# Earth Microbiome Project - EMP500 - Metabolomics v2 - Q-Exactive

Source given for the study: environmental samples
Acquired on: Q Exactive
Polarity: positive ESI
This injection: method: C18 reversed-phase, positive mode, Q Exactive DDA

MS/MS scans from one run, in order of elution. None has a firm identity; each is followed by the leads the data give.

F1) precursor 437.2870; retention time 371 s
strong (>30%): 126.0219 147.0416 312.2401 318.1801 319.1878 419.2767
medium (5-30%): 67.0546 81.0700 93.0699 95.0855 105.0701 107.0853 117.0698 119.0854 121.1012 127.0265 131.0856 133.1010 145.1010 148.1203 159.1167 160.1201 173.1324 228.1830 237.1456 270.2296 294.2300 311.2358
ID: Mass differences fit H2O to 419.2767. By mass alone: 173.1324 C13H17+, 159.1167 C12H15+, 145.1010 C11H13+, 133.1010 C10H13+, 131.0856 C10H11+, 121.1012 C9H13+, 119.0854 C9H11+, 117.0698 C9H9+, 107.0853 C8H11+, 105.0701 C8H9+, 95.0855 C7H11+, 93.0699 C7H9+, 81.0700 C6H9+, 67.0546 C5H7+.

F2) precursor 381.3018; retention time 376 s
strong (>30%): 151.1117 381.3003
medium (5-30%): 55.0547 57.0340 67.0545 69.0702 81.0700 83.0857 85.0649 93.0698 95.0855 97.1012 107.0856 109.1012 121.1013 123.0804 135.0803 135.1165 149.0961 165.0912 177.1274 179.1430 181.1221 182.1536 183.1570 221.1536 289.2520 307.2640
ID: Best ion formula, uncertain: C23H41O4+.
Peaks: 55.0547 C4H7+; 57.0340 C3H5O+; 67.0545 C5H7+; 69.0702 C5H9+; 81.0700 C6H9+; 83.0857 C6H11+; 85.0649 C5H9O+; 93.0698 C7H9+; 95.0855 C7H11+; 97.1012 C7H13+; 107.0856 C8H11+; 109.1012 C8H13+; 121.1013 C9H13+; 123.0804 C8H11O+; 135.0803 C9H11O+; 135.1165 C10H15+; 149.0961 C10H13O+; 151.1117 C10H15O+; 165.0912 C10H13O2+; 177.1274 C12H17O+; 179.1430 C12H19O+; 181.1221 C11H17O2+; 221.1536 C14H21O2+; 289.2520 C20H33O+ loss of C3H8O3; 307.2640 C20H35O2+ loss of C3H6O2; 381.3003 C23H41O4+ precursor

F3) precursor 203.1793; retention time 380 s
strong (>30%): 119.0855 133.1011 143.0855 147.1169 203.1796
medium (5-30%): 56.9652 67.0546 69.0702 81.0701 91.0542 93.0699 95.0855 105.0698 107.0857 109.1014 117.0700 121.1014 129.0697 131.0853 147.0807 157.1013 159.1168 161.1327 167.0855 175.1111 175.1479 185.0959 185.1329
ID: Ion formula C15H23+; adduct and structure open.
Peaks: 67.0546 C5H7+; 69.0702 C5H9+; 81.0701 C6H9+; 91.0542 C7H7+; 93.0699 C7H9+; 95.0855 C7H11+; 105.0698 C8H9+ loss of C7H14; 107.0857 C8H11+ loss of C7H12; 109.1014 C8H13+ loss of C7H10; 117.0700 C9H9+ loss of C6H14; 119.0855 C9H11+ loss of C6H12; 121.1014 C9H13+ loss of C6H10; 131.0853 C10H11+ loss of C5H12; 133.1011 C10H13+ loss of C5H10; 147.1169 C11H15+ loss of C4H8; 159.1168 C12H15+ loss of C3H8; 161.1327 C12H17+ loss of C3H6; 175.1479 C13H19+ loss of C2H4; 203.1796 C15H23+ precursor

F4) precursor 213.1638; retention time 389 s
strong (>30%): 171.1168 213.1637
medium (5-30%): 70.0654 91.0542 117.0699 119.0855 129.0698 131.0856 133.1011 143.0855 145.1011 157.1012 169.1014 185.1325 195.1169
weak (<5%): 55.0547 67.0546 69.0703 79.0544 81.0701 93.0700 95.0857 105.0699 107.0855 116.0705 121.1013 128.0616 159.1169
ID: Mass differences fit C2H4 to 185.1325, C3H6 to 171.1168, C4H8 to 157.1012, C5H8 to 145.1011. By mass alone: 171.1168 C13H15+, 169.1014 C13H13+, 159.1169 C12H15+, 157.1012 C12H13+, 145.1011 C11H13+, 143.0855 C11H11+, 133.1011 C10H13+, 131.0856 C10H11+, 129.0698 C10H9+, 121.1013 C9H13+, 119.0855 C9H11+, 117.0699 C9H9+, 107.0855 C8H11+, 105.0699 C8H9+, 95.0857 C7H11+, 93.0700 C7H9+, 91.0542 C7H7+, 81.0701 C6H9+, 79.0544 C6H7+, 69.0703 C5H9+, 67.0546 C5H7+, 55.0547 C4H7+. Possible markers: 91.0542 (benzyl or tropylium).

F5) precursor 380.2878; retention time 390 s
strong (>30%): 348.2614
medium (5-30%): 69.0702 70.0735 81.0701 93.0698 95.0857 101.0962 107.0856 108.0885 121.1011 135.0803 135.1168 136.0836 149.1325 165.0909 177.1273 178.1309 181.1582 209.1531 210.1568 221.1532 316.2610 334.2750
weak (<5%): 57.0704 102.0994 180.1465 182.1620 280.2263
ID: Ion formula C23H39O4+; adduct and structure open. The selected precursor is its M+1 isotope peak.

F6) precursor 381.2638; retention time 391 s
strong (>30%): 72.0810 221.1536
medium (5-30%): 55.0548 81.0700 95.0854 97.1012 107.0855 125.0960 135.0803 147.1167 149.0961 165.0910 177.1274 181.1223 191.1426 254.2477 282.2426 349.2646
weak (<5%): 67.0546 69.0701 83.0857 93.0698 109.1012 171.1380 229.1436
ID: Best ion formula, uncertain: C22H37O5+. This scan alone may not settle the call.

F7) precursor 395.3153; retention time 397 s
strong (>30%): 165.1273 303.2678 395.3183
medium (5-30%): 57.0340 57.0703 67.0545 69.0702 71.0858 75.0443 81.0700 83.0858 93.0698 95.0855 98.9840 99.0806 107.0856 109.0649 109.1011 121.0647 121.1012 133.1011 155.0104 163.1119 177.1270 191.1428 311.2406 321.2789 377.2865
ID: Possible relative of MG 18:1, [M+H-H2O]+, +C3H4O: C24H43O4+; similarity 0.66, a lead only. Tentative formulas, best first: C24H43O4+ (88% of fragment height). Under C24H43O4+: assigned ions: 321.2789 C21H37O2+, 303.2678 C21H35O+, 191.1428 C13H19O+, 177.1270 C12H17O+, 165.1273 C11H17O+, 163.1119 C11H15O+, 133.1011 C10H13+, 121.1012 C9H13+, 121.0647 C8H9O+, 109.1011 C8H13+, 109.0649 C7H9O+, 107.0856 C8H11+, 99.0806 C6H11O+, 95.0855 C7H11+, 93.0698 C7H9+, 83.0858 C6H11+, 81.0700 C6H9+, 75.0443 C3H7O2+, 71.0858 C5H11+, 69.0702 C5H9+, 67.0545 C5H7+, 57.0703 C4H9+, 57.0340 C3H5O+.

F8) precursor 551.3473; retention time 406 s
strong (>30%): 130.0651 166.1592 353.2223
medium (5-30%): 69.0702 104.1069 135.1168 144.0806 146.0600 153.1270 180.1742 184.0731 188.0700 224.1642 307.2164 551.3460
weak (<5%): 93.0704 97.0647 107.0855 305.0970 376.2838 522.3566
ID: Best ion formula, uncertain: C33H47N2O5+.
Peaks: 69.0702 C5H9+; 97.0647 C6H9O+; 104.1069 C5H14NO+; 130.0651 C9H8N+; 135.1168 C10H15+; 144.0806 C10H10N+; 146.0600 C9H8NO+; 153.1270 C10H17O+; 166.1592 C11H20N+; 180.1742 C12H22N+; 184.0731 C9H12O4+•; 188.0700 C11H10NO2+; 224.1642 C13H22NO2+; 307.2164 C21H27N2+; 353.2223 C22H29N2O2+; 551.3460 C33H47N2O5+ precursor

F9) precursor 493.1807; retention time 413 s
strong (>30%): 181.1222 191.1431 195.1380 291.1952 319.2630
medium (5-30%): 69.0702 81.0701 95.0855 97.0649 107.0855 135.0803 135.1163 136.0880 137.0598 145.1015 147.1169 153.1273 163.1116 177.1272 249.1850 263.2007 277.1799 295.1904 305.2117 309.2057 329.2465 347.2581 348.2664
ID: By mass alone: 163.1116 C11H15O+, 153.1273 C10H17O+, 147.1169 C11H15+, 145.1015 C11H13+, 137.0598 C8H9O2+, 135.1163 C10H15+, 135.0803 C9H11O+, 107.0855 C8H11+, 97.0649 C6H9O+, 95.0855 C7H11+, 81.0701 C6H9+, 69.0702 C5H9+.

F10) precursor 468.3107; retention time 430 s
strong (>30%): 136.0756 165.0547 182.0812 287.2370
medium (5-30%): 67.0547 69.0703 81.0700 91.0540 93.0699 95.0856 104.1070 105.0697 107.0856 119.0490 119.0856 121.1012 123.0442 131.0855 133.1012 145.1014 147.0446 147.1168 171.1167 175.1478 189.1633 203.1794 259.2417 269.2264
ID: A weak lead: FA 20:4 amide of tyrosine, C29H41NO4, [M+H]+.
Peaks: 67.0547 C5H7+; 69.0703 C5H9+; 81.0700 C6H9+; 91.0540 C7H7+; 93.0699 C7H9+; 95.0856 C7H11+; 104.1070 C5H14NO+; 105.0697 C8H9+; 107.0856 C8H11+; 119.0490 C8H7O+; 119.0856 C9H11+; 121.1012 C9H13+; 123.0442 C7H7O2+; 131.0855 C10H11+; 133.1012 C10H13+; 136.0756 C8H10NO+; 145.1014 C11H13+; 147.0446 C9H7O2+; 147.1168 C11H15+; 165.0547 C9H9O3+; 171.1167 C13H15+; 175.1478 C13H19+; 182.0812 C9H12NO3+; 189.1633 C14H21+; 203.1794 C15H23+; 259.2417 C19H31+; 269.2264 C20H29+; 287.2370 C20H31O+

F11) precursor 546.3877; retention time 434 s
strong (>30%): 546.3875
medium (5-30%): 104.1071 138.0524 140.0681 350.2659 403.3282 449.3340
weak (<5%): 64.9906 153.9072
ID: Best ion formula, uncertain: C29H53N3NaO5+.
Peaks: 104.1071 C5H14NO+; 138.0524 C5H9NNaO2+; 140.0681 C5H11NNaO2+; 403.3282 C23H44N2NaO2+; 449.3340 C24H46N2NaO4+ loss of C5H7NO; 546.3875 C29H53N3NaO5+ precursor

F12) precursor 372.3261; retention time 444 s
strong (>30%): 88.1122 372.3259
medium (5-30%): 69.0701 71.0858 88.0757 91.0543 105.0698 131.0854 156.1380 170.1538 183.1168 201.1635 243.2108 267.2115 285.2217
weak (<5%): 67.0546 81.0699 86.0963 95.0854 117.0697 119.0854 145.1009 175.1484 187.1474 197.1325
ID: [M+H]+ of C25H41NO; probably amylamine-C20:5, CCC=CCC=CCC=CCC=CCC=CCCCC(=O)NCCCCC or a near isomer.
Peaks: 69.0701 C5H9+; 71.0858 C5H11+; 81.0699 C6H9+; 86.0963 C5H12N+; 88.0757 C4H10NO+; 88.1122 C5H14N+; 91.0543 C7H7+; 105.0698 C8H9+; 119.0854 C9H11+; 131.0854 C10H11+; 145.1009 C11H13+; 156.1380 C9H18NO+; 170.1538 C10H20NO+; 175.1484 C13H19+; 183.1168 C14H15+; 201.1635 C15H21+; 243.2108 C18H27+; 285.2217 C20H29O+ loss of C5H13N; 372.3259 C25H42NO+ precursor

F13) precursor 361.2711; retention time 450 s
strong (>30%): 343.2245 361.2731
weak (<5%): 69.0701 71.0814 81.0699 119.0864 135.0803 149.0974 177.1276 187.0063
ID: Ion formula C21H38NaO3+; adduct and structure open. Another ion of the same compound would help confirm this.

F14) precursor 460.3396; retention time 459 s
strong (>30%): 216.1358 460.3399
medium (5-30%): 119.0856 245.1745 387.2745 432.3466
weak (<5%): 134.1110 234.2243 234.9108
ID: Best ion formula, uncertain: C26H47NNaO4+.
Peaks: 119.0856 C9H11+; 216.1358 C12H19NNaO+; 245.1745 C13H25O4+; 387.2745 C22H38NNaO3+•; 460.3399 C26H47NNaO4+ precursor

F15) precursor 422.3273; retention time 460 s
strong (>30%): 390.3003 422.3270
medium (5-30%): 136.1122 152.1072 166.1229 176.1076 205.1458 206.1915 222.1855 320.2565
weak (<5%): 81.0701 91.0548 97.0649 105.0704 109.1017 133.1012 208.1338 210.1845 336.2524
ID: Tentative formulas, best first: C25H44NO4+ (69% of fragment height). Under C25H44NO4+: assigned ions: 390.3003 C24H40NO3+, 222.1855 C14H24NO+, 176.1076 C11H14NO+, 166.1229 C10H16NO+, 152.1072 C9H14NO+, 136.1122 C9H14N+, 105.0704 C8H9+, 91.0548 C7H7+, 81.0701 C6H9+. Mass differences fit CH4O to 390.3003.
